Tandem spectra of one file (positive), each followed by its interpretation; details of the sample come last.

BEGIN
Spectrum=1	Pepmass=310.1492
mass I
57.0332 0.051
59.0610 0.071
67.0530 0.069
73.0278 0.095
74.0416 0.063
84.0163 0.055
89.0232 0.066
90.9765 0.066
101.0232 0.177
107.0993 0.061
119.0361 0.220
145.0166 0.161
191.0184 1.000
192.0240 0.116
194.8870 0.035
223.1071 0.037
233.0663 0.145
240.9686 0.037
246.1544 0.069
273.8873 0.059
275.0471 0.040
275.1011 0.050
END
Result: Composition C12H24NO8+; not identified further. A better scan would help confirm this. Much of the strong signal is not assigned to this ion. Retention time: 169 s.

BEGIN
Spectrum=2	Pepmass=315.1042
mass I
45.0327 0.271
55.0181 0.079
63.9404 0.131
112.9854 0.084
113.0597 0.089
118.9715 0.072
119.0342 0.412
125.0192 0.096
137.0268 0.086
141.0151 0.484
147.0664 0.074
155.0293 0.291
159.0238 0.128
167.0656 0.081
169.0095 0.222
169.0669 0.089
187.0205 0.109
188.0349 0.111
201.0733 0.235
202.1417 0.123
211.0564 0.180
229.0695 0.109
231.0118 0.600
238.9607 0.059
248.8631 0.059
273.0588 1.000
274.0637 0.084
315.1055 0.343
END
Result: Best ion formula, uncertain: C12H20NaO8+. A better scan would help confirm this. Estimated probability 0.75. Retention time: 170 s.
Annotated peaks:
- 45.0327: C2H5O+
- 55.0181: C3H3O+
- 113.0597: C6H9O2+
- 119.0342: C4H7O4+ loss of C8H13NaO4
- 141.0151: C4H6NaO4+ loss of C8H14O4
- 169.0095: C5H6NaO5+ loss of C7H14O3
- 187.0205: C5H8NaO6+ loss of C7H12O2
- 201.0733: C7H14NaO5+ loss of C5H6O3
- 211.0564: C8H12NaO5+ loss of C4H8O3
- 229.0695: C10H13O6+ loss of C2H7NaO2
- 273.0588: C9H14NaO8+ loss of C3H6
- 315.1055: C12H20NaO8+ (precursor)

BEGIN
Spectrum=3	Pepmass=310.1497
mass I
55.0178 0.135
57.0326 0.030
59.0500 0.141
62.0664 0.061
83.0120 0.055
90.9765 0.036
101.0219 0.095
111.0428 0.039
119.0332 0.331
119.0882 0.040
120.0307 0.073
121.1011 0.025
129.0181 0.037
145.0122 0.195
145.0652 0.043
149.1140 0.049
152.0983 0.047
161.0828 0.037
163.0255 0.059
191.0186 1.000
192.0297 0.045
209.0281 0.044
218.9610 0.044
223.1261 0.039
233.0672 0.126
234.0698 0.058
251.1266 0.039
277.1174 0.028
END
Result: Best ion formula, uncertain: C12H24NO8+. This ion alone may not settle the call. Much of the strong signal is not assigned to this ion. Retention time: 173 s.

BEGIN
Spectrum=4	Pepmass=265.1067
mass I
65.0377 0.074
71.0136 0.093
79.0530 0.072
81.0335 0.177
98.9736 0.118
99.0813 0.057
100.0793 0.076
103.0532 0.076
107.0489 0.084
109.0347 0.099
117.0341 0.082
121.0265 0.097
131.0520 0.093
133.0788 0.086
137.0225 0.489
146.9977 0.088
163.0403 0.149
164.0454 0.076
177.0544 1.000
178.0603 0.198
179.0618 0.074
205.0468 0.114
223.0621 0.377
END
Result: Best ion formula, uncertain: C14H17O5+. A better scan would help confirm this. Estimated probability 0.78. Retention time: 183 s.
Annotated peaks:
- 65.0377: C5H5+
- 81.0335: C5H5O+ loss of C9H12O4
- 103.0532: C8H7+ loss of C6H10O5
- 107.0489: C7H7O+ loss of C7H10O4
- 117.0341: C8H5O+ loss of C6H12O4
- 137.0225: C7H5O3+ loss of C7H12O2
- 177.0544: C10H9O3+ loss of C4H8O2

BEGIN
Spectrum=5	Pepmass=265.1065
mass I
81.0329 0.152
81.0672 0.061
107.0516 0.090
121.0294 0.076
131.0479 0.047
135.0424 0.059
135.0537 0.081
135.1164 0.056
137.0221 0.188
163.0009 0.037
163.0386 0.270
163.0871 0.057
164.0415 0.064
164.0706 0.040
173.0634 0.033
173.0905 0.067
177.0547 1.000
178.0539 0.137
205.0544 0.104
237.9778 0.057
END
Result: Best ion formula, uncertain: C14H17O5+. A better scan would help confirm this. Estimated probability 0.78. Retention time: 183 s.
Annotated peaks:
- 81.0329: C5H5O+ loss of C9H12O4
- 131.0479: C9H7O+ loss of C5H10O4
- 135.1164: C10H15+ loss of C4H2O5
- 137.0221: C7H5O3+ loss of C7H12O2
- 163.0386: C9H7O3+ loss of C5H10O2
- 177.0547: C10H9O3+ loss of C4H8O2

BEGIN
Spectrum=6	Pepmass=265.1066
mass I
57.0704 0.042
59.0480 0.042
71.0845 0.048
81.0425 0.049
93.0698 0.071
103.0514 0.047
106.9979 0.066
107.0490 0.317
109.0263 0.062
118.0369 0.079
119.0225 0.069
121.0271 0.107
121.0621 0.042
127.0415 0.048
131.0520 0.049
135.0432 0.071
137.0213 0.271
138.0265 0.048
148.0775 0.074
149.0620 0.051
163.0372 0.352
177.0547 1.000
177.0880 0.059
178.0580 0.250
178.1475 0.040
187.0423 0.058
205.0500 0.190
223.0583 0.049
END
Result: Best ion formula, uncertain: C14H17O5+. A better scan would help confirm this. Estimated probability 0.78. Retention time: 183 s.
Annotated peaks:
- 57.0704: C4H9+
- 71.0845: C5H11+ loss of C9H6O5
- 93.0698: C7H9+ loss of C7H8O5
- 106.9979: C2H3O5+ loss of C12H14
- 107.0490: C7H7O+ loss of C7H10O4
- 135.0432: C8H7O2+ loss of C6H10O3
- 177.0547: C10H9O3+ loss of C4H8O2
- 205.0500: C11H9O4+ loss of C3H8O

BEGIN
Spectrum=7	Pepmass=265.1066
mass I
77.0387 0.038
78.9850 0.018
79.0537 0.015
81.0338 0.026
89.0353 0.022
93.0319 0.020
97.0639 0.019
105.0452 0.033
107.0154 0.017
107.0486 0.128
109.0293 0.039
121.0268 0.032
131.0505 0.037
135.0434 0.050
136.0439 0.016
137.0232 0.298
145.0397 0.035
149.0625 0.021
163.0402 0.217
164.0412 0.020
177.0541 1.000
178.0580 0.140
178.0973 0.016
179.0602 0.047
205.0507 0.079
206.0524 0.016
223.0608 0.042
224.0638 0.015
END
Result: Best ion formula, uncertain: C14H17O5+. A better scan would help confirm this. Estimated probability 0.78. Retention time: 184 s.
Annotated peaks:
- 107.0486: C7H7O+ loss of C7H10O4
- 135.0434: C8H7O2+ loss of C6H10O3
- 137.0232: C7H5O3+ loss of C7H12O2
- 177.0541: C10H9O3+ loss of C4H8O2

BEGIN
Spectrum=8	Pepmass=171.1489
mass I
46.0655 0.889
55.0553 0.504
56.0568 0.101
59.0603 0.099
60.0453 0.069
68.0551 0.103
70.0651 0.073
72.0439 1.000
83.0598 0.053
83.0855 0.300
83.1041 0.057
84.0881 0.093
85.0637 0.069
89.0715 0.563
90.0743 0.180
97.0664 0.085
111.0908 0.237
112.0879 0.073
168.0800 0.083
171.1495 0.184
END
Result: Likely 3-Cyclohexyl-1,1-dimethylurea, CN(C)C(=O)NC1CCCCC1 (C9H18N2O, [M+H]+). Likely class: Organic carbonic acids and derivatives. Estimated probability 0.89. Retention time: 188 s.
Chance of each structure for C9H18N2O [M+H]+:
- 3-Cyclohexyl-1,1-dimethylurea, CN(C)C(=O)NC1CCCCC1, p=0.89
- not listed, p=0.11
Annotated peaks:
- 46.0655: C2H8N+ loss of C7H11NO
- 59.0603: C2H7N2+ loss of C7H12O
- 70.0651: C4H8N+ loss of C5H11NO
- 72.0439: C3H6NO+ loss of C6H13N
- 83.0598: C4H7N2+ loss of C5H12O
- 83.0855: C6H11+ loss of C3H8N2O
- 85.0637: C5H9O+ loss of C4H10N2
- 89.0715: C3H9N2O+ loss of C6H10
- 111.0908: C6H11N2+ loss of C3H8O
- 171.1495: C9H19N2O+ (precursor)

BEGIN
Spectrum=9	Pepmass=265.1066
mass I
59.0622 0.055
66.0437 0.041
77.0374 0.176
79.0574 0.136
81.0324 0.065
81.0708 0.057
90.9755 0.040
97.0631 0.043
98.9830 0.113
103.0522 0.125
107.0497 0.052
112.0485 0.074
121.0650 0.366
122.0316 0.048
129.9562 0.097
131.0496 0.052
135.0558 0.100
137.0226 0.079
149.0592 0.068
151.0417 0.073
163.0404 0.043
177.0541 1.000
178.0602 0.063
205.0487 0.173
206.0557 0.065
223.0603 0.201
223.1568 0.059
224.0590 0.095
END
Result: Likely formula C14H16O5 ([M+H]+, ion C14H17O5+). A better scan would help confirm this. Estimated probability 0.91. Retention time: 196 s.
Annotated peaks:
- 77.0374: C6H5+ loss of C8H12O5
- 81.0324: C5H5O+ loss of C9H12O4
- 107.0497: C7H7O+ loss of C7H10O4
- 121.0650: C8H9O+ loss of C6H8O4
- 131.0496: C9H7O+ loss of C5H10O4
- 137.0226: C7H5O3+ loss of C7H12O2
- 149.0592: C9H9O2+ loss of C5H8O3
- 177.0541: C10H9O3+ loss of C4H8O2
- 205.0487: C11H9O4+ loss of C3H8O
- 223.0603: C11H11O5+ loss of C3H6

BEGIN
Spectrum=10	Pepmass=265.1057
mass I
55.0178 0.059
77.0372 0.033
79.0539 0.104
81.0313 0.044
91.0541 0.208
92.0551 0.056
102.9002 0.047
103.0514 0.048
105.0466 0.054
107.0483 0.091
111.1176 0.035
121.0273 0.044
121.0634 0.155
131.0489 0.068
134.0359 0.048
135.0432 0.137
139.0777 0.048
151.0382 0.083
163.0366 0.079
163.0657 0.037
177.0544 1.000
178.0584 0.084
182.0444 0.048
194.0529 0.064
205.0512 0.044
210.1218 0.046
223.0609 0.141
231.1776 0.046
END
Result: Likely formula C14H16O5 ([M+H]+, ion C14H17O5+). Estimated probability 0.86. Retention time: 197 s.
Annotated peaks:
- 55.0178: C3H3O+
- 79.0539: C6H7+ loss of C8H10O5
- 91.0541: C7H7+ loss of C7H10O5
- 107.0483: C7H7O+ loss of C7H10O4
- 121.0273: C7H5O2+ loss of C7H12O3
- 131.0489: C9H7O+ loss of C5H10O4
- 135.0432: C8H7O2+ loss of C6H10O3
- 151.0382: C8H7O3+ loss of C6H10O2
- 177.0544: C10H9O3+ loss of C4H8O2

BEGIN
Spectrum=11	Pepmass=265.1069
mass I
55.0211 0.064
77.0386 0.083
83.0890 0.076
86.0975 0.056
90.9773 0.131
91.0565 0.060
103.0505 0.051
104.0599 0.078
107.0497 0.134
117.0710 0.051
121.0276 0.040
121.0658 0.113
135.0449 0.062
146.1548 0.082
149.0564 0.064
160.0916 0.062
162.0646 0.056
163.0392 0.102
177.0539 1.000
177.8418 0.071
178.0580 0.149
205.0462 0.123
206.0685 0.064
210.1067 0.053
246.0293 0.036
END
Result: Likely formula C14H16O5 ([M+H]+, ion C14H17O5+). A better scan would help confirm this. Estimated probability 0.82. Retention time: 197 s.
Annotated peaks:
- 77.0386: C6H5+ loss of C8H12O5
- 107.0497: C7H7O+ loss of C7H10O4
- 163.0392: C9H7O3+ loss of C5H10O2
- 177.0539: C10H9O3+ loss of C4H8O2

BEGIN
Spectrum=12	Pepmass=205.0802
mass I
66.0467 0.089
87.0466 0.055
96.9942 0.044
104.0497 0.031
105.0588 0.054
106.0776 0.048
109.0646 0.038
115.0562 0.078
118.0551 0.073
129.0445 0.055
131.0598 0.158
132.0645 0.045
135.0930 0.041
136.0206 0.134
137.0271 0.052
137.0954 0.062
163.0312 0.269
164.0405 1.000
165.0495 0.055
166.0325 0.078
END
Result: Fragments with one fitting formula: 131.0598 C8H7N2+, 129.0445 C8H5N2+. Formula: undetermined. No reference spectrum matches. Retention time: 203 s.

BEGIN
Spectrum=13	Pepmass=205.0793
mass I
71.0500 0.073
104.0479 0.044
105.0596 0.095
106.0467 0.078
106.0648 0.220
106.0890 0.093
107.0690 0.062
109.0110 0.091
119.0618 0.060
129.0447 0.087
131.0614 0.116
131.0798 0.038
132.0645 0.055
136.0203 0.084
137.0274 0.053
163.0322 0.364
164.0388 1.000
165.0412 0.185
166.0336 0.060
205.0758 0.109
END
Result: Composition C11H13N2S+; not identified further. A better scan would help confirm this. Retention time: 204 s.

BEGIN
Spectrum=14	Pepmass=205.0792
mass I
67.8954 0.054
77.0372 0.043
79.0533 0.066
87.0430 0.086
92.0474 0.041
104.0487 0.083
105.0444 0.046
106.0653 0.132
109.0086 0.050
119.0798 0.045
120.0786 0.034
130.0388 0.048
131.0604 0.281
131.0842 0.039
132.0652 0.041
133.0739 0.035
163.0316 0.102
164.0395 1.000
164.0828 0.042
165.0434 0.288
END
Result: Likely formula C11H12N2S ([M+H]+, ion C11H13N2S+). A better scan would help confirm this. Estimated probability 0.72. Retention time: 206 s.
Chance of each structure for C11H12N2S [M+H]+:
- 1-methyl-2-prop-2-enylsulfanylbenzimidazole, C=CCSc1nc2ccccc2n1C, p=0.19
- not listed, p=0.81
Annotated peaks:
- 79.0533: C6H7+ loss of C5H6N2S
- 104.0487: C7H6N+ loss of C4H7NS
- 105.0444: C6H5N2+ loss of C5H8S
- 106.0653: C7H8N+ loss of C4H5NS
- 131.0604: C8H7N2+ loss of C3H6S
- 163.0316: C8H7N2S+ loss of C3H6
- 164.0395: C8H8N2S+•

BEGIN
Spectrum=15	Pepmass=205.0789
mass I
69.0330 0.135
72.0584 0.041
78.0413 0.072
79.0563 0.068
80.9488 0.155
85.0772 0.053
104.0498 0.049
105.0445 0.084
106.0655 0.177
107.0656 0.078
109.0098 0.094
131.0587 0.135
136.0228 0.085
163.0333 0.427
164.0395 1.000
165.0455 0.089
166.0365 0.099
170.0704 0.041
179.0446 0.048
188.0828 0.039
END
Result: Likely formula C11H12N2S ([M+H]+, ion C11H13N2S+). A better scan would help confirm this. Estimated probability 0.72. Retention time: 207 s.
Chance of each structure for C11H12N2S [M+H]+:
- 1-methyl-2-prop-2-enylsulfanylbenzimidazole, C=CCSc1nc2ccccc2n1C, p=0.19
- not listed, p=0.81
Annotated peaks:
- 104.0498: C7H6N+ loss of C4H7NS
- 105.0445: C6H5N2+ loss of C5H8S
- 106.0655: C7H8N+ loss of C4H5NS
- 109.0098: C6H5S+ loss of C5H8N2
- 164.0395: C8H8N2S+•

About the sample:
Source: Nepenthes x ventrata
Instrument: Bruker Daltonics maXis series
Material: pitcher tissue
Extract: non-polar (MTBE)
Treatment: fed Drosophila melanogaster
Method: diluted 1:10 injection, positive mode
Time: 72 h
Project: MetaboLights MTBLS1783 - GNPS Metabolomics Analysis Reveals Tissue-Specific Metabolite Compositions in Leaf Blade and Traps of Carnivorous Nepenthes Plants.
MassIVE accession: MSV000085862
